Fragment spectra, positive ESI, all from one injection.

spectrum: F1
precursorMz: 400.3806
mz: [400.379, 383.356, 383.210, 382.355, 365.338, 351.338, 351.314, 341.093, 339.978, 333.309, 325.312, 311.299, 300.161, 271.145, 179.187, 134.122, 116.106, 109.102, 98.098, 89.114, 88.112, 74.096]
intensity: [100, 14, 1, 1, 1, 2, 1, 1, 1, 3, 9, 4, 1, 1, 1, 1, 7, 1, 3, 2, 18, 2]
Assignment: Small ions: 109.102 C8H13+, 88.112 C5H14N+, 74.096 C4H12N+. Retention 267 s.

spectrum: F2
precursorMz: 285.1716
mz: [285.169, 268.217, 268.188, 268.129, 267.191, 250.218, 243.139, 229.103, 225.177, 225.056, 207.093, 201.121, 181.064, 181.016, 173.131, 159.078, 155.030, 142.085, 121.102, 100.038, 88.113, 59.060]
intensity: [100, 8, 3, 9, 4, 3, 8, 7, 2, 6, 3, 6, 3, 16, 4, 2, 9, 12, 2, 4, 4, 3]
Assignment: Small ions: 121.102 C9H13+, 88.113 C5H14N+, 59.060 C2H7N2+. Retention 218 s.

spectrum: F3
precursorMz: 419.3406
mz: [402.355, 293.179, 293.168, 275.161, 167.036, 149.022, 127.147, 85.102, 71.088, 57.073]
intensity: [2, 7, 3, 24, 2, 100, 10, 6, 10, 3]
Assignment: Small ions: 127.147 C9H19+, 85.102 C6H13+. Retention 302 s.

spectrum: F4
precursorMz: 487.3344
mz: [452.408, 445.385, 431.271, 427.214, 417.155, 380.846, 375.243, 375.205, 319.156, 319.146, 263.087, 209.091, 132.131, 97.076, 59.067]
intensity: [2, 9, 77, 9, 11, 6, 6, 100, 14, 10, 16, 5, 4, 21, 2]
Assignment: Candidate ion formulas, none certain: C32H43N2O2+, score 0.11. Mass differences fit C4H8 to 431.271. Small ions: 97.076 C5H9N2+. Retention 302 s.

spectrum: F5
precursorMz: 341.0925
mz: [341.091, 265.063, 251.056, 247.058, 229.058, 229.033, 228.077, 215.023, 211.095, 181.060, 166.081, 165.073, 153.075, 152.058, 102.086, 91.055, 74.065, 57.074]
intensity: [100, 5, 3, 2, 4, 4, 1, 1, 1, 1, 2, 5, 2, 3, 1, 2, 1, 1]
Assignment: Candidate ion formulas, none certain: C13H17N4O5S+, score 0.13. Retention 309 s.

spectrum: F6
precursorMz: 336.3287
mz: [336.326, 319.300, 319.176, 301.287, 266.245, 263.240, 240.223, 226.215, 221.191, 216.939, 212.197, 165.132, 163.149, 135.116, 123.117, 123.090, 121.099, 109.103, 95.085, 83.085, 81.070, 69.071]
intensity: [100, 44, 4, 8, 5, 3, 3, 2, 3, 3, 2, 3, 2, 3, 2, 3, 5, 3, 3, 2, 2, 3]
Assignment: Ion formula probably C22H42NO+. This scan alone may not settle the call. Retention 233 s.
Assigned peaks: m/z 69.071 C5H9+; m/z 81.070 C6H9+; m/z 83.085 C6H11+; m/z 95.085 C7H11+; m/z 123.117 C9H15+; m/z 163.149 C12H19+; m/z 221.191 C15H25O+; m/z 319.300 C22H39O+ (loss of NH3); m/z 336.326 precursor

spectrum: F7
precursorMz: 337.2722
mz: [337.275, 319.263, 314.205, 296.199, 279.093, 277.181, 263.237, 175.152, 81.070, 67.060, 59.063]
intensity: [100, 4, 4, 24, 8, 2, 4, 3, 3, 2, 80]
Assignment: Ion formula probably C21H37O3+. Retention 139 s.

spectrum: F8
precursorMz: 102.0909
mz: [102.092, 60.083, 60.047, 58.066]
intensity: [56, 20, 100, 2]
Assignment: Ion formula probably C5H12NO+. Retention 316 s.

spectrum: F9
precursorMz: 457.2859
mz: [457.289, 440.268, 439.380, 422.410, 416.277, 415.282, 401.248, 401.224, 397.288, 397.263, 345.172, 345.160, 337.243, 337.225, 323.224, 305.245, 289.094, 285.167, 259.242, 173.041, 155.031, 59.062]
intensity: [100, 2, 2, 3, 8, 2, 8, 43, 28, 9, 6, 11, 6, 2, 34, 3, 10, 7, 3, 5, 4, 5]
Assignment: Mass differences fit C4H8 to 401.224, C2H4O2 to 397.263. Retention 226 s.

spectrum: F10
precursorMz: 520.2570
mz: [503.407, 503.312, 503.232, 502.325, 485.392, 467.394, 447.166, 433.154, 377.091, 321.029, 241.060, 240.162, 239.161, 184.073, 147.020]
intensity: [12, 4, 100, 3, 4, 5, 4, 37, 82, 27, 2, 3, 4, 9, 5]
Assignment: Candidate ion formulas, none certain: C28H39KN3O4+, score 0.89. If right, neutral C28H39N3O4, [M+K]+. Under C28H39KN3O4+: peaks explained: 503.232 C28H36KN2O4+, 447.166 C24H28KN2O4+, 433.154 C23H26KN2O4+, 377.091 C19H18KN2O4+, 321.029 C15H10KN2O4+. Retention 153 s.

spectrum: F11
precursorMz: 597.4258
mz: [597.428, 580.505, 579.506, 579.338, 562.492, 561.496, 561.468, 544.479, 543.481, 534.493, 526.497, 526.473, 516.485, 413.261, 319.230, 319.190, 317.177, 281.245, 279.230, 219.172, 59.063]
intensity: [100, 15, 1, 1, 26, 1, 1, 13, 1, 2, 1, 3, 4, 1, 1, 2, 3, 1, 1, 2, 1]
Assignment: Ion formula probably C36H62KO4+. Another ion of the same compound would help confirm this. Retention 247 s.

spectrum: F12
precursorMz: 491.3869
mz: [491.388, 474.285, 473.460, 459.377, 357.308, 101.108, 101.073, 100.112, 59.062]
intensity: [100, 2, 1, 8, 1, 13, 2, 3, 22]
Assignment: Small ions: 101.108 C5H13N2+, 100.112 C6H14N+. Retention 308 s.

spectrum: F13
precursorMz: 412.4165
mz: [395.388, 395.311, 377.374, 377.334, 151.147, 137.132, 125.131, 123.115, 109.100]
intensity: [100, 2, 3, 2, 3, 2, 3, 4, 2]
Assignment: C26H54NO2+; most likely C26H50O2 as [M+NH4]+. No structure assigned. Class: Fatty Acyls. Retention 230 s.
Assigned peaks: m/z 395.388 C26H51O2+ (loss of NH3)

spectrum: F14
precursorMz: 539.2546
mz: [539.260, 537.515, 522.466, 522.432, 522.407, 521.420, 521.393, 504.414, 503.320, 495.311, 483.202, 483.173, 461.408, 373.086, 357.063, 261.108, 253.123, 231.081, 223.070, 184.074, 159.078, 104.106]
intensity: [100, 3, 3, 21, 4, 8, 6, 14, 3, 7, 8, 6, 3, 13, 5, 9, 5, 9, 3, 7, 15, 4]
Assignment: Small ions: 104.106 C5H14NO+. Possible markers: 104.106 (choline). Retention 181 s.

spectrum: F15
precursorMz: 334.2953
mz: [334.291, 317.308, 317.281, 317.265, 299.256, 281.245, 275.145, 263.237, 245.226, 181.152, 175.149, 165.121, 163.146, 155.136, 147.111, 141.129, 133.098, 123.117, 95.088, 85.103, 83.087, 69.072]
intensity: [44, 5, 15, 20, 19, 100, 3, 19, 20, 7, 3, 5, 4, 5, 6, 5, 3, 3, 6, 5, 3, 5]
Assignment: Ion formula probably C18H40NO4+. The call may need more than this one scan. Retention 185 s.

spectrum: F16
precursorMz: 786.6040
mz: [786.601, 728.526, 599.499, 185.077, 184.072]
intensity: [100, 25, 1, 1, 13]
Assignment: Ion formula probably C44H85NO8P+. Class: Glycerophospholipids. Retention 313 s.
Assigned peaks: m/z 184.072 C5H15NO4P+; m/z 728.526 C40H75NO8P+ (loss of C4H10); m/z 786.601 precursor

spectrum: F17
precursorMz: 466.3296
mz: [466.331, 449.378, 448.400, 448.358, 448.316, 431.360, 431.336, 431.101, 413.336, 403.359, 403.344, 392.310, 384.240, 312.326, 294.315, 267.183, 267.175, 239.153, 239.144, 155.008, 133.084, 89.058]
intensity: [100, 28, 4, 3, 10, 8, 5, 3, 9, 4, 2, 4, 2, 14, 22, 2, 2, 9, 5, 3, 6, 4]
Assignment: The ion is C23H49NO6P+. This scan alone may not settle the call. Retention 181 s.

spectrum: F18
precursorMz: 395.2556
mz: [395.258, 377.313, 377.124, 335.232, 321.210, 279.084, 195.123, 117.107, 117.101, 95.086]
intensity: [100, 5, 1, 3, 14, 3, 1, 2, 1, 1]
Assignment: Ion formula probably C21H40KO4+. Another ion of the same compound would help confirm this. Retention 177 s.

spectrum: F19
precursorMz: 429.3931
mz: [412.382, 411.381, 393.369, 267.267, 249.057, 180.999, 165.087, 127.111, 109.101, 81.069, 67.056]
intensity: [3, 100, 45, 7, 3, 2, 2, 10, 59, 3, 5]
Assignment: Mass differences fit H2O to 411.381. Small ions: 109.101 C8H13+. Retention 279 s.

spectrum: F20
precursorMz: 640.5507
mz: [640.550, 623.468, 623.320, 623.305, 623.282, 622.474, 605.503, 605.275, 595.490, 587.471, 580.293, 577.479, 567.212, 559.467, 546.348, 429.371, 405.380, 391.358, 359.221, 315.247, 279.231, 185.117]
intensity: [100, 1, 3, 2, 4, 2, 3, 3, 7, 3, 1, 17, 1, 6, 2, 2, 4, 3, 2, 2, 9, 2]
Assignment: Ion formula probably C38H74NO6+. Retention 143 s.

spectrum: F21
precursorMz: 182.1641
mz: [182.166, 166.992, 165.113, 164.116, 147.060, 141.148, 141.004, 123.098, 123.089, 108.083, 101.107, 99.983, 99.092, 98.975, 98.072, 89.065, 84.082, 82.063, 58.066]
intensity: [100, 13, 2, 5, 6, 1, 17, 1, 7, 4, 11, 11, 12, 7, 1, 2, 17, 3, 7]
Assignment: Ion formula probably C10H20N3+. The call may need more than this one scan. Retention 177 s.

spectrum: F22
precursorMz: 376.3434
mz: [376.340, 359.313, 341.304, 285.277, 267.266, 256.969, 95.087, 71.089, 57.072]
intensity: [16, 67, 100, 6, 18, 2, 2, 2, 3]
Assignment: Ion formula probably C21H46NO4+. Another ion of the same compound would help confirm this. Retention 226 s.
Assigned peaks: m/z 341.304 C21H41O3+ (loss of H2O + NH3); m/z 376.340 precursor

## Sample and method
Method: positive mode QTOF
Run type: pooled QC
Data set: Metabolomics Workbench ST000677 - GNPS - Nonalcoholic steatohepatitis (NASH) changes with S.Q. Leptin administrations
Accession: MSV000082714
